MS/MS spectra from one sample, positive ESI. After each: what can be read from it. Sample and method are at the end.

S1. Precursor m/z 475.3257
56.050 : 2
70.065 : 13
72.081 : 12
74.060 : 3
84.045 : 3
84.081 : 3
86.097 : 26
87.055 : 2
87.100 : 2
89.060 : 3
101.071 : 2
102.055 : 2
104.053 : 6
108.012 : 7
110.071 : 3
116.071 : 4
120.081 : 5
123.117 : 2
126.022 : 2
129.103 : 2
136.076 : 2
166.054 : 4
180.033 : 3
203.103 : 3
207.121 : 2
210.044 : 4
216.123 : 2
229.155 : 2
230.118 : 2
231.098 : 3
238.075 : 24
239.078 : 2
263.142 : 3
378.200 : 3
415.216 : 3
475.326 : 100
Likely O=C1CCCCCNC(=O)CCCCCNC(=O)CCCCCNC(=O)CCCCCN1 (C24H44N4O4, [M+Na]+). Class: Lactams. This ion alone may not settle the call. Retention 140 s.
Assigned peaks: m/z 475.326 C24H44N4NaO4+ (precursor); m/z 231.098 C10H14N3NaO2+•; m/z 230.118 C14H16NO2+; m/z 229.155 C11H21N2O3+; m/z 216.123 C10H18NO4+; m/z 207.121 C8H16N4NaO+; m/z 203.103 C8H15N2O4+; m/z 166.054 C11H6N2+•; m/z 136.076 C8H10NO+; m/z 129.103 C6H13N2O+; m/z 123.117 C9H15+; m/z 120.081 C8H10N+; m/z 116.071 C5H10NO2+; m/z 110.071 C5H8N3+; m/z 102.055 C4H8NO2+; m/z 101.071 C4H9N2O+; m/z 87.055 C3H7N2O+; m/z 86.097 C5H12N+; m/z 84.081 C5H10N+; m/z 84.045 C4H6NO+; m/z 74.060 C3H8NO+; m/z 72.081 C4H10N+; m/z 70.065 C4H8N+; m/z 56.050 C3H6N+

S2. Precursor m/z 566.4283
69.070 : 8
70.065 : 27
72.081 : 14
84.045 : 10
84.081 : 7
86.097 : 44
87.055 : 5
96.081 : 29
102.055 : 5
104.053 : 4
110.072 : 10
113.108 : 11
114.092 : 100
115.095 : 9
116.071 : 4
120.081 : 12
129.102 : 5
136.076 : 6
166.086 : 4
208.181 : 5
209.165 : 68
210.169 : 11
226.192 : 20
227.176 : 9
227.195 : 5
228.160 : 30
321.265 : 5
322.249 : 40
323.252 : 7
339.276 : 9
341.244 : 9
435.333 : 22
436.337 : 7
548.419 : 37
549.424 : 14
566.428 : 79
Ion formula probably C30H56N5O5+. Retention 152 s.
Assigned peaks: m/z 566.428 C30H56N5O5+ (precursor); m/z 548.419 C30H54N5O4+ (loss of H2O); m/z 435.333 C24H43N4O3+; m/z 341.244 C18H33N2O4+; m/z 339.276 C18H35N4O2+; m/z 322.249 C18H32N3O2+; m/z 228.160 C12H22NO3+; m/z 227.176 C12H23N2O2+; m/z 226.192 C12H24N3O+; m/z 209.165 C12H21N2O+; m/z 208.181 C12H22N3+; m/z 166.086 C9H12NO2+; m/z 136.076 C8H10NO+; m/z 129.102 C6H13N2O+; m/z 120.081 C8H10N+; m/z 116.071 C5H10NO2+; m/z 114.092 C6H12NO+; m/z 113.108 C6H13N2+; m/z 110.072 C5H8N3+; m/z 102.055 C4H8NO2+; m/z 96.081 C6H10N+; m/z 87.055 C3H7N2O+; m/z 86.097 C5H12N+; m/z 84.081 C5H10N+; m/z 84.045 C4H6NO+; m/z 72.081 C4H10N+; m/z 70.065 C4H8N+; m/z 69.070 C5H9+
Chance of each structure for C30H55N5O5 [M+H]+: O=C1CCCCCNC(=O)CCCCCNC(=O)CCCCCNC(=O)CCCCCNC(=O)CCCCCN1 (0.48); none of these (0.52)

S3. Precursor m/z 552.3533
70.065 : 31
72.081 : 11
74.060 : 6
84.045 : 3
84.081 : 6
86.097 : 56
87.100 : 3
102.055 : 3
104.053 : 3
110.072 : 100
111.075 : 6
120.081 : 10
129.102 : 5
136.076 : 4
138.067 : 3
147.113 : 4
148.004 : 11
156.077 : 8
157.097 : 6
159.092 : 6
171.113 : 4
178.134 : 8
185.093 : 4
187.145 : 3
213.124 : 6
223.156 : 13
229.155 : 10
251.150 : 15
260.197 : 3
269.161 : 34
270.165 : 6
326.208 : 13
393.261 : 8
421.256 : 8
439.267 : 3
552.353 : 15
Ion formula probably C26H46N7O6+. Retention 153 s.
Assigned peaks: m/z 552.353 C26H46N7O6+ (precursor); m/z 421.256 C20H33N6O4+; m/z 393.261 C19H33N6O3+; m/z 326.208 C16H28N3O4+; m/z 269.161 C12H21N4O3+; m/z 229.155 C11H21N2O3+; m/z 223.156 C11H19N4O+; m/z 213.124 C10H17N2O3+; m/z 178.134 C10H16N3+; m/z 159.092 C10H11N2+; m/z 157.097 C7H13N2O2+; m/z 156.077 C6H10N3O2+; m/z 147.113 C6H15N2O2+; m/z 129.102 C6H13N2O+; m/z 120.081 C8H10N+; m/z 110.072 C5H8N3+; m/z 86.097 C5H12N+; m/z 84.081 C5H10N+; m/z 74.060 C3H8NO+; m/z 72.081 C4H10N+; m/z 70.065 C4H8N+

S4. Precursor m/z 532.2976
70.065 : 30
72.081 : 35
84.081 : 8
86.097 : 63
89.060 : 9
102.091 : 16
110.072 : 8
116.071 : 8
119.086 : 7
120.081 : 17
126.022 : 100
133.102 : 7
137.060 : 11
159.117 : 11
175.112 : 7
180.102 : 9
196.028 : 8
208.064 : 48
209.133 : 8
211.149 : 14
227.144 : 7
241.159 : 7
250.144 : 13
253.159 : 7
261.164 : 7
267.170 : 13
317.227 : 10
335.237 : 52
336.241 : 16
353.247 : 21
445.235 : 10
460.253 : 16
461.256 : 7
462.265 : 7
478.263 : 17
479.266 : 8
Small ions: 159.117 C12H15+, 137.060 C8H9O2+, 133.102 C10H13+, 120.081 C8H10N+, 119.086 C9H11+, 116.071 C5H10NO2+, 110.072 C5H8N3+, 102.091 C5H12NO+, 89.060 C4H9O2+, 86.097 C5H12N+, 84.081 C5H10N+, 72.081 C4H10N+, 70.065 C4H8N+. Commonly read as 120.081 (phenylalanine immonium), 86.097 (leucine or isoleucine immonium), 70.065 (proline immonium), though other structures fit. Retention 166 s.

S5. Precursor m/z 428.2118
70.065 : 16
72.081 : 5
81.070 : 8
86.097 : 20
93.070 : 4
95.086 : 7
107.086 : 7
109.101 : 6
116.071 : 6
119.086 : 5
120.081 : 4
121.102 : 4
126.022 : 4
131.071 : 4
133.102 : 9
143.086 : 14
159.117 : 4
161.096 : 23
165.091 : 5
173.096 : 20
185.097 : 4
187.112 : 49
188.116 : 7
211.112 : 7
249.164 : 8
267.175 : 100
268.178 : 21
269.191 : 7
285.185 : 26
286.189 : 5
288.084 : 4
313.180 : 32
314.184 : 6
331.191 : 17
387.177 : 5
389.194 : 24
Ion formula probably C17H34NO11+. This spectrum alone may not be enough to confirm it. Retention 173 s.

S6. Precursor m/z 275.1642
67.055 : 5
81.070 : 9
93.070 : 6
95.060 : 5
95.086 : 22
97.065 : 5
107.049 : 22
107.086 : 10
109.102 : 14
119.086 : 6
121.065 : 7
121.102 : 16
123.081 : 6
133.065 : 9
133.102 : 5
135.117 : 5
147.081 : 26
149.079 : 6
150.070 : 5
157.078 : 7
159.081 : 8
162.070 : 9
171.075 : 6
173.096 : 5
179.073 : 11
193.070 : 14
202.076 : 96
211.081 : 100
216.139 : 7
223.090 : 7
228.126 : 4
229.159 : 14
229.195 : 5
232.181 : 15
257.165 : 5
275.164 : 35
C17H23O3+; most likely C17H22O3 as [M+H]+. No structure assigned. Much of the strong signal is not assigned to this ion. Retention 176 s.

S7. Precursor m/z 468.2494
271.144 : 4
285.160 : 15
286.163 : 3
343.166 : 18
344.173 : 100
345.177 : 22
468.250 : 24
Candidate ion formulas, none certain: C26H34N3O5+, score 0.73. If right, neutral C26H33N3O5, [M+H]+. Under C26H34N3O5+: assigned ions: 343.166 C19H23N2O4+, 285.160 C17H21N2O2+. Retention 181 s.

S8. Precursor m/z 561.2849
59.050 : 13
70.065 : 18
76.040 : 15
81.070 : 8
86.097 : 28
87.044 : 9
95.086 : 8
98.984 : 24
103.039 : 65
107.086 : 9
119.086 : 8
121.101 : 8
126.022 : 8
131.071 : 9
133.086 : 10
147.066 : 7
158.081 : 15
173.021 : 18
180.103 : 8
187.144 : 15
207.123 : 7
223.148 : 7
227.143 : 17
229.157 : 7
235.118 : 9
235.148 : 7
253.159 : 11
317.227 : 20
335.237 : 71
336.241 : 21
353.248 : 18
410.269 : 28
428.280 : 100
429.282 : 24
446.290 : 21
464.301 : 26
C26H45N2O9S+; most likely C26H41NO9S as [M+NH4]+. No structure assigned. Class: Steroids and steroid derivatives. Retention 198 s.
Assigned peaks: m/z 464.301 C26H42NO6+ (loss of H3NO3S); m/z 235.118 C10H19O6+; m/z 227.143 C16H19O+; m/z 207.123 C9H19O5+; m/z 187.144 C9H19N2O2+; m/z 180.103 C10H14NO2+; m/z 158.081 C7H12NO3+; m/z 147.066 C6H11O4+; m/z 133.086 C6H13O3+; m/z 131.071 C6H11O3+; m/z 126.022 C2H8NO3S+; m/z 121.101 C9H13+; m/z 119.086 C9H11+; m/z 107.086 C8H11+; m/z 103.039 C4H7O3+; m/z 95.086 C7H11+; m/z 87.044 C4H7O2+; m/z 86.097 C5H12N+; m/z 81.070 C6H9+; m/z 76.040 C2H6NO2+; m/z 70.065 C4H8N+; m/z 59.050 C3H7O+
Chance of each structure for C26H41NO9S [M+NH4]+: CC(CCC(=O)NCC(=O)O)C1CCC2C3C(=O)CC4CC(OS(=O)(=O)O)CCC4(C)C3CC(O)C12C (in silico) (0.10); CC(CCC(=O)NCC(=O)O)C1CCC2C3C(=O)CC4CC(O)CCC4(C)C3CC(OS(=O)(=O)O)C12C (in silico) (0.03); none of these (0.87)

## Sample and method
Sample origin: Mus musculus
Acquired on: Q Exactive
Preparation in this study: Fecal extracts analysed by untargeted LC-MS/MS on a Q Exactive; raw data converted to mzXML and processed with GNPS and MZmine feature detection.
Run details: material: feces
Data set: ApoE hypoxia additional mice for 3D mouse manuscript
